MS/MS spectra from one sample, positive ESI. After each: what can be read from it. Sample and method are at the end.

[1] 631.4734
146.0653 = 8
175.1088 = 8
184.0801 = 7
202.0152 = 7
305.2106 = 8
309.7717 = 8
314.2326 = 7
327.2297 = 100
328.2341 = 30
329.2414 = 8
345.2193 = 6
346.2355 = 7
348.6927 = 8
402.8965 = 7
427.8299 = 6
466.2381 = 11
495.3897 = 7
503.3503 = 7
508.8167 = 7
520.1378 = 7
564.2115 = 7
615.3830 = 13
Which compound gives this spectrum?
Ion formula probably C40H64NaO4+. A better scan would help confirm this. Confidence 0.69. Observed at 634 s.
Peak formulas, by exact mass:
  175.1088 C10H16NaO+
  329.2414 C20H34NaO2+
  503.3503 C32H48NaO3+

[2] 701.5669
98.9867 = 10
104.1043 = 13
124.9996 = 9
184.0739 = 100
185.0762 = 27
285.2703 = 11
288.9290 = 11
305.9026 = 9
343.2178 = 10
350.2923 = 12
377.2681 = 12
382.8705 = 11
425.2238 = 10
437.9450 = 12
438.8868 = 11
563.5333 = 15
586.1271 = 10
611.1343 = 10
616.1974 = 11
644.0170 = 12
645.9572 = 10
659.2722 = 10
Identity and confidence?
A weak lead: SM 34:2;O2, C39H77N2O6P, [M+H]+. Confidence 0.57. Observed at 655 s.

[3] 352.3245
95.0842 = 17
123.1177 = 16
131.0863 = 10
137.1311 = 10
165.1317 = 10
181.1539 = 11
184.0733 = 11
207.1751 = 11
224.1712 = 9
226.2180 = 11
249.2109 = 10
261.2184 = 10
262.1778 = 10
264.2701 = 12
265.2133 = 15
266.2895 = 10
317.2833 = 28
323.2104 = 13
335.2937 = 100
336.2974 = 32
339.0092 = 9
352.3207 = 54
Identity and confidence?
Ion formula probably C22H42NO2+. Confidence 0.54. Observed at 669 s.
Peak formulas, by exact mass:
  95.0842 C7H11+
  123.1177 C9H15+
  131.0863 C10H11+
  137.1311 C10H17+
  207.1751 C14H23O+
  226.2180 C14H28NO+
  264.2701 C18H34N+
  265.2133 C17H29O2+
  317.2833 C22H37O+
  335.2937 C22H39O2+
  352.3207 C22H42NO2+ (precursor)

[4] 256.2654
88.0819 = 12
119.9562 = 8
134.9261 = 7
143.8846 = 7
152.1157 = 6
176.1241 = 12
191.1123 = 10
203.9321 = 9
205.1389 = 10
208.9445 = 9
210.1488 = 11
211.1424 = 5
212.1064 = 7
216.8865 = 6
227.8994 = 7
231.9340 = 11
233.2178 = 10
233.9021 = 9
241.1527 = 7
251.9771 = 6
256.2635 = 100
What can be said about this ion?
Ion formula probably C16H34NO+. A better scan would help confirm this. Observed at 677 s.

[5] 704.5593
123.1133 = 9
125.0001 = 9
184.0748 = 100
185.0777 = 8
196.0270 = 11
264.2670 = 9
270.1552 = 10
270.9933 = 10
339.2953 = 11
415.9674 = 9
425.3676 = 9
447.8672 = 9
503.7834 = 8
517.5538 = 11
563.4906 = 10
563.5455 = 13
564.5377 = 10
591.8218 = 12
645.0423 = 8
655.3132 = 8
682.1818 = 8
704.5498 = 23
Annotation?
Ion formula probably C39H79NO7P+. Confidence 0.57. Observed at 683 s.
Peak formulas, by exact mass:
  125.0001 C2H6O4P+
  264.2670 C18H34N+
  704.5498 C39H79NO7P+ (precursor)

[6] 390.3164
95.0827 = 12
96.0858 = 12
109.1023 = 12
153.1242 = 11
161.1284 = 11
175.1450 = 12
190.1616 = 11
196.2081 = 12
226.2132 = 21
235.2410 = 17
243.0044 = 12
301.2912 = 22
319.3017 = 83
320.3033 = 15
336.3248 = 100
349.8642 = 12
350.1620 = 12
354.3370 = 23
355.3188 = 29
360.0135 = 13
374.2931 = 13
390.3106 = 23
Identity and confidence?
Neutral losses: HCl to 354.3370. Fragments with one fitting formula: 109.1023 C8H13+. No formula scored well. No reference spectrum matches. Observed at 691 s.

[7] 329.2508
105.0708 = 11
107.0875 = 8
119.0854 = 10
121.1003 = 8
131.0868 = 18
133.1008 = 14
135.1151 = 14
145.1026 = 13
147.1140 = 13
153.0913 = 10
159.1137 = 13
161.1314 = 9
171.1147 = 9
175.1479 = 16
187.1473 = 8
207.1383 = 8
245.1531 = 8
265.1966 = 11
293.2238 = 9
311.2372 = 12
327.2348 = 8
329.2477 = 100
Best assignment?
Likely the lipid FA 22:6 (C22H32O2, [M+H]+). Confidence 0.78. Observed at 699 s.
Peak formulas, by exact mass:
  105.0708 C8H9+
  119.0854 C9H11+
  121.1003 C9H13+
  131.0868 C10H11+
  133.1008 C10H13+
  135.1151 C10H15+
  145.1026 C11H13+
  153.0913 C9H13O2+
  161.1314 C12H17+
  171.1147 C13H15+
  175.1479 C13H19+
  187.1473 C14H19+
  207.1383 C13H19O2+
  245.1531 C16H21O2+
  265.1966 C20H25+
  293.2238 C22H29+
  311.2372 C22H31O+
  329.2477 C22H33O2+ (precursor)

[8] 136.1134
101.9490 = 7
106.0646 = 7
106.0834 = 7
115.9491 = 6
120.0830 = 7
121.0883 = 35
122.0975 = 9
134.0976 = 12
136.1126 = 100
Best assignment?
Ion formula probably C9H14N+. Confidence 0.87. Observed at 703 s.
Peak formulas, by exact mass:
  106.0646 C7H8N+
  122.0975 C8H12N+
  136.1126 C9H14N+ (precursor)

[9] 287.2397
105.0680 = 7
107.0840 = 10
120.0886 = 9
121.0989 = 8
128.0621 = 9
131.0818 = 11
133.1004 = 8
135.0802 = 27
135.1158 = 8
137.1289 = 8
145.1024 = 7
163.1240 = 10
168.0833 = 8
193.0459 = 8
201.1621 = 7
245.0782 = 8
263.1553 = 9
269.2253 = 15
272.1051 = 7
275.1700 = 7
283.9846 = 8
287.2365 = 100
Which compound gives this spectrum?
Ion formula probably C20H31O+. Observed at 708 s.

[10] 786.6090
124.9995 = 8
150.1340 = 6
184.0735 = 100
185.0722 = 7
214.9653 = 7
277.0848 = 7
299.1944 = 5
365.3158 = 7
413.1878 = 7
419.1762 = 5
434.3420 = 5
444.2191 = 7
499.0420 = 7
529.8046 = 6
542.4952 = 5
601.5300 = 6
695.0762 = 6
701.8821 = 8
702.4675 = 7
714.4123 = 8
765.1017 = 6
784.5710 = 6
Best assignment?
Ion formula probably C44H85NO8P+. Likely class: Glycerophospholipids. Confidence 0.74. Observed at 709 s.
Peak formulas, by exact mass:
  124.9995 C2H6O4P+
  542.4952 C36H64NO2+

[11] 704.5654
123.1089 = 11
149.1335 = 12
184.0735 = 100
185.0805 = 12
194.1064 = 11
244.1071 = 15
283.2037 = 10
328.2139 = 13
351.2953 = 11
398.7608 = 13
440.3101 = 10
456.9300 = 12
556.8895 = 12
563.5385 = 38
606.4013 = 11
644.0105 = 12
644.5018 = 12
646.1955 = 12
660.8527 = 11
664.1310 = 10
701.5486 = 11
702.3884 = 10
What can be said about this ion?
Ion formula probably C39H79NO7P+. Likely class: Glycerophospholipids. A better scan would help confirm this. Confidence 0.75. Observed at 709 s.
Peak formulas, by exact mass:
  149.1335 C11H17+
  185.0805 C9H13O4+
  244.1071 C11H19NO3P+
  440.3101 C21H47NO6P+
  563.5385 C37H71O3+
  644.5018 C36H71NO6P+

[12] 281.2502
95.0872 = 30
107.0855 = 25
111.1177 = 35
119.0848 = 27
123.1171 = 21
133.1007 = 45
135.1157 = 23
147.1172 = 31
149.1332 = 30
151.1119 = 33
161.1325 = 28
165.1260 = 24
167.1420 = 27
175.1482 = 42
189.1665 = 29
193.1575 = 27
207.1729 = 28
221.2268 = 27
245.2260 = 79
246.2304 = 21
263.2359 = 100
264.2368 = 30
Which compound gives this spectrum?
Likely the lipid FA 18:2 (C18H32O2, [M+H]+). Confidence 0.80. Observed at 714 s.
Peak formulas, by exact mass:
  95.0872 C7H11+
  107.0855 C8H11+
  111.1177 C8H15+
  119.0848 C9H11+
  123.1171 C9H15+
  133.1007 C10H13+
  135.1157 C10H15+
  147.1172 C11H15+
  149.1332 C11H17+
  151.1119 C10H15O+
  165.1260 C11H17O+
  167.1420 C11H19O+
  193.1575 C13H21O+
  207.1729 C14H23O+
  221.2268 C16H29+
  245.2260 C18H29+
  263.2359 C18H31O+

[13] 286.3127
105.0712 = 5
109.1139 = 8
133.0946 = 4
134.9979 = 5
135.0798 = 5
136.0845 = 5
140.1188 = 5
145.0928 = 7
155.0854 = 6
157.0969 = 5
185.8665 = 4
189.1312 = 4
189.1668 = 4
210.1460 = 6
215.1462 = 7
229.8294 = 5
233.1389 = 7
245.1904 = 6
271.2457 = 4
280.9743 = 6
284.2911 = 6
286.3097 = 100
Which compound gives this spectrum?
Ion formula probably C18H40NO+. A better scan would help confirm this. Observed at 716 s.

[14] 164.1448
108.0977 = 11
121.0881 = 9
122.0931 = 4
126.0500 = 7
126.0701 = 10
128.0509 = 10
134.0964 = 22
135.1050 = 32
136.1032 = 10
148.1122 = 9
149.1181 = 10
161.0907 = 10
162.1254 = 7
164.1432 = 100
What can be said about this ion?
Ion formula probably C11H18N+. Confidence 0.68. Observed at 723 s.
Peak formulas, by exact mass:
  134.0964 C9H12N+
  148.1122 C10H14N+
  164.1432 C11H18N+ (precursor)

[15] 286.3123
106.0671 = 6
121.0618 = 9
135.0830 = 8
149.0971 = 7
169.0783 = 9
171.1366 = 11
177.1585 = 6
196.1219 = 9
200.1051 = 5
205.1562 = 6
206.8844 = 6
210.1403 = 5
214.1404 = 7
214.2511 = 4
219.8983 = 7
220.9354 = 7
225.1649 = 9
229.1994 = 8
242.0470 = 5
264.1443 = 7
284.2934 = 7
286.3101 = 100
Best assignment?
Ion formula probably C18H40NO+. A better scan would help confirm this. Observed at 724 s.

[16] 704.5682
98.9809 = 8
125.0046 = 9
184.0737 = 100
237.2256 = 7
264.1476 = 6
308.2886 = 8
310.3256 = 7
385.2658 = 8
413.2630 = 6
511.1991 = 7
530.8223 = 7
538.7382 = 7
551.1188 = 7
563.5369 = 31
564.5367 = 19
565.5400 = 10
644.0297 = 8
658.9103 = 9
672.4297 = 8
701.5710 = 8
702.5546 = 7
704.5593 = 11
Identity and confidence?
Ion C39H79NO7P+, likely [M+H]+ of C39H78NO7P; structure open. Likely class: Glycerophospholipids. A better scan would help confirm this. Confidence 0.89. Observed at 726 s.
Peak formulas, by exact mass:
  413.2630 C19H42O7P+
  563.5369 C37H71O3+
  564.5367 C36H70NO3+

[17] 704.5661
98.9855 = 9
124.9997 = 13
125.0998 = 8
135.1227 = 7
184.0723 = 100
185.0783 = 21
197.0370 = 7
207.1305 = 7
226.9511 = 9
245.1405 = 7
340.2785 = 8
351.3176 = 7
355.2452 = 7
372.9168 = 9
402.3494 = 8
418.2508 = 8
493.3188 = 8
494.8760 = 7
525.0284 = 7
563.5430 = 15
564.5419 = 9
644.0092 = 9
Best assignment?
Ion formula probably C39H79NO7P+. A better scan would help confirm this. Confidence 0.71. Observed at 730 s.
Peak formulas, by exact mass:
  98.9855 H4O4P+
  124.9997 C2H6O4P+
  184.0723 C5H15NO4P+
  563.5430 C37H71O3+

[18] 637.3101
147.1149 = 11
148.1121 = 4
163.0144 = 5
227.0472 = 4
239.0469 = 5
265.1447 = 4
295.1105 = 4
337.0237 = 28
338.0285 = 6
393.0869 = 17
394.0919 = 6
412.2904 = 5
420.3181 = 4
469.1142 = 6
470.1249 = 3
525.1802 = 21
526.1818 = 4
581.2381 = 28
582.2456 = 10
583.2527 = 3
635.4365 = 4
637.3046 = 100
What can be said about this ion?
Ion formula probably C33H51O8P2+. Confidence 0.58. Observed at 735 s.
Ranked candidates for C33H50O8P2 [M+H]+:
  CC(C)(C)c1ccc(OP2(=O)OCC3(CO2)COP(=O)(Oc2ccc(C(C)(C)C)cc2C(C)(C)C)OC3)c(C(C)(C)C)c1, p=47%
  other, p=53%
Peak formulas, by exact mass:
  147.1149 C11H15+
  163.0144 C5H8O4P+
  393.0869 C15H23O8P2+
  469.1142 C21H27O8P2+
  525.1802 C25H35O8P2+
  581.2381 C29H43O8P2+
  583.2527 C29H45O8P2+
  637.3046 C33H51O8P2+ (precursor)

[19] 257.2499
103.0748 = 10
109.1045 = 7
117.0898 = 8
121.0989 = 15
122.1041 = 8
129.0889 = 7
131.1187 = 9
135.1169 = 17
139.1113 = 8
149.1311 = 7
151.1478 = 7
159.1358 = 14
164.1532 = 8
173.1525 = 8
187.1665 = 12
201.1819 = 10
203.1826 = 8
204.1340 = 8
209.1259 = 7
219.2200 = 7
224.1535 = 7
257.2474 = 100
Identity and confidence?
Ion formula probably C16H33O2+. Observed at 741 s.

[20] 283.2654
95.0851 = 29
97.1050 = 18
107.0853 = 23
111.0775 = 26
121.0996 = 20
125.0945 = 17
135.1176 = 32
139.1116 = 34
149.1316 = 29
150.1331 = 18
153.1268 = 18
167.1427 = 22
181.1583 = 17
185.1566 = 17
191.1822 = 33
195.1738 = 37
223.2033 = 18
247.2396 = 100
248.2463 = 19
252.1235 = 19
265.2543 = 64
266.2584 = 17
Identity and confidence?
A weak lead: FA 18:1, C18H34O2, [M+H]+. Confidence 0.68. Observed at 752 s.
Peak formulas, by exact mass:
  95.0851 C7H11+
  107.0853 C8H11+
  121.0996 C9H13+
  125.0945 C8H13O+
  135.1176 C10H15+
  139.1116 C9H15O+
  149.1316 C11H17+
  153.1268 C10H17O+
  167.1427 C11H19O+
  181.1583 C12H21O+
  195.1738 C13H23O+
  223.2033 C15H27O+
  247.2396 C18H31+
  265.2543 C18H33O+

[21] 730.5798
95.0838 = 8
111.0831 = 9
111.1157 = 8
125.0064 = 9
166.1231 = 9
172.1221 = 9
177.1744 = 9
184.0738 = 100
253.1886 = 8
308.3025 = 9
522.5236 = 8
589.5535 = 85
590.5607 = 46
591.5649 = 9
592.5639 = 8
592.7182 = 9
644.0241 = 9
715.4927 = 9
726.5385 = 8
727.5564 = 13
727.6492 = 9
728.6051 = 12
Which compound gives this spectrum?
Ion formula probably C41H81NO7P+. Likely class: Glycerophospholipids. Confidence 0.74. Observed at 759 s.
Peak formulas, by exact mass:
  95.0838 C7H11+
  111.1157 C8H15+
  166.1231 C10H16NO+
  522.5236 C34H68NO2+
  589.5535 C39H73O3+
  590.5607 C35H77NO3P+

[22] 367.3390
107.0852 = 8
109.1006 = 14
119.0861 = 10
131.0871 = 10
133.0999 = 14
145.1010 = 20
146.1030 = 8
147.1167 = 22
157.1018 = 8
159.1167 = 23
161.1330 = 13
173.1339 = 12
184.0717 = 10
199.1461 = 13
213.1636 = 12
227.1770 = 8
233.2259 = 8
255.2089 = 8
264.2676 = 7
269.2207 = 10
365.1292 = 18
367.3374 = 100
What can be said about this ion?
Tentative formulas, best first: C27H43+ (81% of fragment height). Under C27H43+: main product ions: 255.2089 C19H27+, 233.2259 C17H29+, 227.1770 C17H23+, 213.1636 C16H21+, 199.1461 C15H19+, 173.1339 C13H17+, 161.1330 C12H17+, 159.1167 C12H15+, 157.1018 C12H13+, 147.1167 C11H15+, 145.1010 C11H13+, 133.0999 C10H13+, 131.0871 C10H11+, 119.0861 C9H11+, 109.1006 C8H13+, 107.0852 C8H11+. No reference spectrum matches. Observed at 763 s.

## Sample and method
Source given for the study: mixed oral bacterial isolates
MS platform: maXis
Preparation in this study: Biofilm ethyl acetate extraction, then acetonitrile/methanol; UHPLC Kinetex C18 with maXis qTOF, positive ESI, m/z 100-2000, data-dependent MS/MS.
Material: biofilm extract
Project: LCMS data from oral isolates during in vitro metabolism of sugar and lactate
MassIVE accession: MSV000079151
